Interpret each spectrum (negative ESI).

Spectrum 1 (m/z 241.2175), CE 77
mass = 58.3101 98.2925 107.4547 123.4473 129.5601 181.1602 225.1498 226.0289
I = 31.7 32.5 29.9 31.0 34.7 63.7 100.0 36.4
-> Likely formula C15H30O2 ([M-H]-, ion C15H29O2-). Much of the strong signal is not assigned to this ion. tR 0.8 min.

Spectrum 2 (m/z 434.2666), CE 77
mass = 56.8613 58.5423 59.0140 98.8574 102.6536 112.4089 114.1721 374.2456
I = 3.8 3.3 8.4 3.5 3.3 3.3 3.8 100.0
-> Tentative composition C23H36N3O5-. (p = 0.89). tR 0.8 min.
Peak assignments: 374.2456: C21H32N3O3- loss of C2H4O2; 59.0140: C2H3O2-

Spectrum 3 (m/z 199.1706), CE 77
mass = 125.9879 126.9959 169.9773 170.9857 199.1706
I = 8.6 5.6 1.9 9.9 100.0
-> The ion is C12H23O2-. tR 0.8 min.

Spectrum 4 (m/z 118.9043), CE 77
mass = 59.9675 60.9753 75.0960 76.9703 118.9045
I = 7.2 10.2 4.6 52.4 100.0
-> Reads as inorganic or metal-containing ion. (p = 0.80). tR 0.8 min.

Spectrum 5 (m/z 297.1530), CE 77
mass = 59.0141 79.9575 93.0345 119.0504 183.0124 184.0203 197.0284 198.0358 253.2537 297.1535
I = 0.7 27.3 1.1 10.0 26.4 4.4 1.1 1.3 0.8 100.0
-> [M-H]- of C16H26O3S; a weak lead is 4-decan-3-ylbenzenesulfonic acid, CCCCCCCC(CC)c1ccc(S(=O)(=O)O)cc1 or something close to it. Class: Benzene and substituted derivatives. (p = 0.51) The spectrum may be mixed. tR 0.8 min.
Candidates for C16H26O3S [M-H]-, with the chance of each: 4-decan-3-ylbenzenesulfonic acid, CCCCCCCC(CC)c1ccc(S(=O)(=O)O)cc1 (0.26); 4-decan-5-ylbenzenesulfonic acid, CCCCCC(CCCC)c1ccc(S(=O)(=O)O)cc1 (0.13); C10-LAS, CCCCCCC(CCC)c1ccc(S(=O)(=O)O)cc1 (0.10); 4-decan-2-ylbenzenesulfonic acid, CCCCCCCCC(C)c1ccc(S(=O)(=O)O)cc1 (0.09); not listed (0.42)
Peak assignments: 297.1535: precursor; 197.0284: C9H9O3S-; 184.0203: C8H8O3S-•; 183.0124: C8H7O3S-; 119.0504: C8H7O-; 93.0345: C6H5O-

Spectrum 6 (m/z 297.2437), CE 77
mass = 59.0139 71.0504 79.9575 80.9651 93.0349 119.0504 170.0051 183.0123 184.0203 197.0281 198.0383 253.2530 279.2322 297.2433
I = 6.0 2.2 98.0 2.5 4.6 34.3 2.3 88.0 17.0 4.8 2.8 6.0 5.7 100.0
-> Likely formula C18H34O3 ([M-H]-, ion C18H33O3-). The spectrum may be mixed. tR 0.8 min.

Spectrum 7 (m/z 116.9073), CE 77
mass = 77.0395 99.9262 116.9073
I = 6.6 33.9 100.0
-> The ion is CCl3-. This scan alone may not settle the call. tR 0.8 min.

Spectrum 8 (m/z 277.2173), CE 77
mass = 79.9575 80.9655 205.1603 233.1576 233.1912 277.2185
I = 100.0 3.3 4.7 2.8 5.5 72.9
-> Likely formula C18H30O2 ([M-H]-, ion C18H29O2-). tR 0.8 min.

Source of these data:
Species: Escherichia coli
Instrument: Thermo Orbitrap Exploris 240
This injection: dose: 4x MIC; material: bacterial cell pellet; time: 2 h; strain: clinical isolate
Project: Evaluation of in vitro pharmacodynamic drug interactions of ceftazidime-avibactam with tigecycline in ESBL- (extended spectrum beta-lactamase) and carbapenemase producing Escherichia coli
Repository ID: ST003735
